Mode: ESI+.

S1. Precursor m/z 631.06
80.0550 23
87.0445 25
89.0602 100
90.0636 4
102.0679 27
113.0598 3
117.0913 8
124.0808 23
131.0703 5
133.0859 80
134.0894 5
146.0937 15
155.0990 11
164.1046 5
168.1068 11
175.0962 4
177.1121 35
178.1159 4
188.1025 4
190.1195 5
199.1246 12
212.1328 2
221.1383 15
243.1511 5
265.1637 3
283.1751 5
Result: Low-mass fragments fit 133.0859 C6H13O3+, 131.0703 C6H11O3+, 117.0913 C6H13O2+, 89.0602 C4H9O2+, 87.0445 C4H7O2+. RT 293 s.

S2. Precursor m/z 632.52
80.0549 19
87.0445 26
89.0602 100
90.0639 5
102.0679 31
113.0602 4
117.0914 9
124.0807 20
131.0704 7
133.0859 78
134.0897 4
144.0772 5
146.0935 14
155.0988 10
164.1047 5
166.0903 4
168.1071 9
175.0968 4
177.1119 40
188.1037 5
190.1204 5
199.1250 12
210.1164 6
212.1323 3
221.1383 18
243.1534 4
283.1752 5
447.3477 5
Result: Low-mass fragments fit 133.0859 C6H13O3+, 131.0704 C6H11O3+, 117.0914 C6H13O2+, 89.0602 C4H9O2+, 87.0445 C4H7O2+. RT 294 s.

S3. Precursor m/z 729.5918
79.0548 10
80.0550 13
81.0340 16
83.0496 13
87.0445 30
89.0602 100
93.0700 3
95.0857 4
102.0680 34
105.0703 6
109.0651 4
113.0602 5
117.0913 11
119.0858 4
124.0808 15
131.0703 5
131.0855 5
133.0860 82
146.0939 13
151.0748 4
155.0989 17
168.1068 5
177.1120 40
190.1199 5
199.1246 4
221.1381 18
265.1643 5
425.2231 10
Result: Low-mass fragments fit 133.0860 C6H13O3+, 117.0913 C6H13O2+, 105.0703 C8H9+, 89.0602 C4H9O2+, 87.0445 C4H7O2+, 83.0496 C5H7O+, 81.0340 C5H5O+, 79.0548 C6H7+. RT 295 s.

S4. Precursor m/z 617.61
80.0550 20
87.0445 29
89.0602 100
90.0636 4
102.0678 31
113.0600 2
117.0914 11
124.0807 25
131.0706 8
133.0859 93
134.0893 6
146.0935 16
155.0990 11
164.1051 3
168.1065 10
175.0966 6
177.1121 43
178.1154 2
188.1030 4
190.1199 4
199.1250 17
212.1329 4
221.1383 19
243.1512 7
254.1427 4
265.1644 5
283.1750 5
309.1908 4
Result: Low-mass fragments fit 133.0859 C6H13O3+, 131.0706 C6H11O3+, 117.0914 C6H13O2+, 89.0602 C4H9O2+, 87.0445 C4H7O2+. RT 295 s.

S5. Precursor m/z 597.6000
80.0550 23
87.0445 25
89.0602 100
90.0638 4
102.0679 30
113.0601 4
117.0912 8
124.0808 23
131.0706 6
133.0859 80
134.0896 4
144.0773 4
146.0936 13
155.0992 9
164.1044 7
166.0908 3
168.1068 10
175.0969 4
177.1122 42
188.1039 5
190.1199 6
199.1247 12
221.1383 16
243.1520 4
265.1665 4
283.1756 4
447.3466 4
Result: Low-mass fragments fit 133.0859 C6H13O3+, 131.0706 C6H11O3+, 117.0912 C6H13O2+, 89.0602 C4H9O2+, 87.0445 C4H7O2+. RT 295 s.

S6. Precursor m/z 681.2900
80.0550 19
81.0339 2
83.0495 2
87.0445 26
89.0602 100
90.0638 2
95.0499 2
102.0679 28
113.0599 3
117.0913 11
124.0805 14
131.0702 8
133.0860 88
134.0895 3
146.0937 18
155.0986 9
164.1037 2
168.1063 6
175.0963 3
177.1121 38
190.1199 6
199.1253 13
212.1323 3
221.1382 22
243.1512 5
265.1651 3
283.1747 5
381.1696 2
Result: Low-mass fragments fit 133.0860 C6H13O3+, 131.0702 C6H11O3+, 117.0913 C6H13O2+, 89.0602 C4H9O2+, 87.0445 C4H7O2+. RT 295 s.

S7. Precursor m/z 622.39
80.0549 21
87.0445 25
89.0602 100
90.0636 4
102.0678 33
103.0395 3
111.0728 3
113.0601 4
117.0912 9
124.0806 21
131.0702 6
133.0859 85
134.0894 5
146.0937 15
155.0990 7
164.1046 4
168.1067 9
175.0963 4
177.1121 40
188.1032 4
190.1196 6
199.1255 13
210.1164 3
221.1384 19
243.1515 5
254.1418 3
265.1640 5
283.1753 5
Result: Low-mass fragments fit 133.0859 C6H13O3+, 131.0702 C6H11O3+, 117.0912 C6H13O2+, 89.0602 C4H9O2+, 87.0445 C4H7O2+. RT 296 s.

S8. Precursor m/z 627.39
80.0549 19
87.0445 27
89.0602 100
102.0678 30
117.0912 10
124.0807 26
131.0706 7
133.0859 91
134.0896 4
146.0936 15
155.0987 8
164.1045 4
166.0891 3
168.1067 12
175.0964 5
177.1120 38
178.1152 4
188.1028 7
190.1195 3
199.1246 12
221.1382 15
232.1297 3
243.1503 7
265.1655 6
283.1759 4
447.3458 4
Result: Low-mass fragments fit 133.0859 C6H13O3+, 131.0706 C6H11O3+, 117.0912 C6H13O2+, 89.0602 C4H9O2+, 87.0445 C4H7O2+. RT 297 s.

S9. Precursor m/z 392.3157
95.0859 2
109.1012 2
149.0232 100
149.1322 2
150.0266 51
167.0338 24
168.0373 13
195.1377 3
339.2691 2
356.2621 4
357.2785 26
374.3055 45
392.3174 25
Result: No confident match or formula. RT 299 s.

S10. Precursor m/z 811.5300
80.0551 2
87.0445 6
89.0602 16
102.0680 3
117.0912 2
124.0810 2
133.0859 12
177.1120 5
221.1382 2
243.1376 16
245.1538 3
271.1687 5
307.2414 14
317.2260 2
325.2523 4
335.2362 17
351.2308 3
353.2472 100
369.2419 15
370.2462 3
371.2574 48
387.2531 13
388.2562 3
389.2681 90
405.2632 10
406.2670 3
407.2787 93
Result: Low-mass fragments fit 133.0859 C6H13O3+, 89.0602 C4H9O2+, 87.0445 C4H7O2+. RT 300 s.

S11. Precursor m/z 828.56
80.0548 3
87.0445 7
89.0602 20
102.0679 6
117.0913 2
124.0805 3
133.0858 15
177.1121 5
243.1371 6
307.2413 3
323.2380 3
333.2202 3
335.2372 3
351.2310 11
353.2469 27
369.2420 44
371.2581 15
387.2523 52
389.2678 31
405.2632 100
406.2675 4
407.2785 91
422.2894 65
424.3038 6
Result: Low-mass fragments fit 133.0858 C6H13O3+, 89.0602 C4H9O2+, 87.0445 C4H7O2+. RT 300 s.

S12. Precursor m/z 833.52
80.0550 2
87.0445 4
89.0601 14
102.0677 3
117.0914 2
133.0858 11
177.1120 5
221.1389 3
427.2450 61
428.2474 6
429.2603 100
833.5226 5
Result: Low-mass fragments fit 133.0858 C6H13O3+, 89.0601 C4H9O2+. RT 301 s.

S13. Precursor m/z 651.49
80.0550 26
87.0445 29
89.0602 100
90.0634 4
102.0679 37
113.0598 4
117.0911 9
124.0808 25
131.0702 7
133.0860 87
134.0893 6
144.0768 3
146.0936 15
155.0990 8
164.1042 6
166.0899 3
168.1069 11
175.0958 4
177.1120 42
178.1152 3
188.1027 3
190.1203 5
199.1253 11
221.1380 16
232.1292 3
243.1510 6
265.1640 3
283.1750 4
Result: Low-mass fragments fit 133.0860 C6H13O3+, 131.0702 C6H11O3+, 117.0911 C6H13O2+, 89.0602 C4H9O2+, 87.0445 C4H7O2+. RT 301 s.

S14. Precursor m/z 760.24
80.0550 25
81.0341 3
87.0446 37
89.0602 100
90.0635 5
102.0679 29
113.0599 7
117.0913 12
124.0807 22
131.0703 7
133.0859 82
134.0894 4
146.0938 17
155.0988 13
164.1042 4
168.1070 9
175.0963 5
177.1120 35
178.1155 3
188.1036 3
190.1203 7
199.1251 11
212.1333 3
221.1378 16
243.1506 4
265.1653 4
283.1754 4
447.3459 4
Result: Low-mass fragments fit 133.0859 C6H13O3+, 131.0703 C6H11O3+, 117.0913 C6H13O2+, 113.0599 C6H9O2+, 89.0602 C4H9O2+, 87.0446 C4H7O2+. RT 301 s.

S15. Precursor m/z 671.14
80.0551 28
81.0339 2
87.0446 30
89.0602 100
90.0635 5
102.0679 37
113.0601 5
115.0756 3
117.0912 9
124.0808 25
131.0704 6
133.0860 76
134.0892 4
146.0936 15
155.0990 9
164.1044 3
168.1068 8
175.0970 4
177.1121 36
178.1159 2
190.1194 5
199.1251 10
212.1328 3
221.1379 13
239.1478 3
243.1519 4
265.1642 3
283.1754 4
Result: Low-mass fragments fit 133.0860 C6H13O3+, 131.0704 C6H11O3+, 117.0912 C6H13O2+, 113.0601 C6H9O2+, 89.0602 C4H9O2+, 87.0446 C4H7O2+. RT 301 s.

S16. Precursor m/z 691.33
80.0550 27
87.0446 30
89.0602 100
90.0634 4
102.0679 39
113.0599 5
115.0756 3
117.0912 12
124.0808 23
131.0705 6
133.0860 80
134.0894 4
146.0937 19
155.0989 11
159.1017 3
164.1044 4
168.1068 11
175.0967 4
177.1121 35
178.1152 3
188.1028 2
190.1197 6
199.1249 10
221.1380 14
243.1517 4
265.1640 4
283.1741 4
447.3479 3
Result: Low-mass fragments fit 133.0860 C6H13O3+, 131.0705 C6H11O3+, 117.0912 C6H13O2+, 113.0599 C6H9O2+, 89.0602 C4H9O2+, 87.0446 C4H7O2+. RT 301 s.

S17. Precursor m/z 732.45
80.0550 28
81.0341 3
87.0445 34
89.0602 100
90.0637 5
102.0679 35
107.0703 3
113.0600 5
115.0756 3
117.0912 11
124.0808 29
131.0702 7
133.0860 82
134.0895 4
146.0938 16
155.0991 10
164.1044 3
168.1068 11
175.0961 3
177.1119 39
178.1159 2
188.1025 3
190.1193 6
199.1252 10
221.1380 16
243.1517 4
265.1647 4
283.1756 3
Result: Low-mass fragments fit 133.0860 C6H13O3+, 131.0702 C6H11O3+, 117.0912 C6H13O2+, 113.0600 C6H9O2+, 89.0602 C4H9O2+, 87.0445 C4H7O2+. RT 302 s.

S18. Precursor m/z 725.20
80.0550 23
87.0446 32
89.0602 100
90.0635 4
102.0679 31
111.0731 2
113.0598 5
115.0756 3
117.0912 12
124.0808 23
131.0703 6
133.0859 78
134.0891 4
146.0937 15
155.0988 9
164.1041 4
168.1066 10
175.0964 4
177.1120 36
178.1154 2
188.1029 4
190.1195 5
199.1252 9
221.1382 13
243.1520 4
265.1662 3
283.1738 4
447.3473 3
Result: Low-mass fragments fit 133.0859 C6H13O3+, 131.0703 C6H11O3+, 117.0912 C6H13O2+, 113.0598 C6H9O2+, 89.0602 C4H9O2+, 87.0446 C4H7O2+. RT 302 s.

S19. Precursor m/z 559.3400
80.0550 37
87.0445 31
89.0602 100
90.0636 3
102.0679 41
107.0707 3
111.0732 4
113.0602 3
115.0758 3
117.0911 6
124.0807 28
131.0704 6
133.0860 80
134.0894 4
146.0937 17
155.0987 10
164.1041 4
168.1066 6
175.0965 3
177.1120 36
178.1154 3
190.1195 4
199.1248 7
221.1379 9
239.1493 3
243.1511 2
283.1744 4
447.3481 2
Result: Low-mass fragments fit 133.0860 C6H13O3+, 131.0704 C6H11O3+, 117.0911 C6H13O2+, 89.0602 C4H9O2+, 87.0445 C4H7O2+. RT 302 s.

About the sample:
Organism or sample type: Homo sapiens
Acquired on: Q Exactive
Material: feces
Method: Q Exactive
Study: AMG SeedGrant
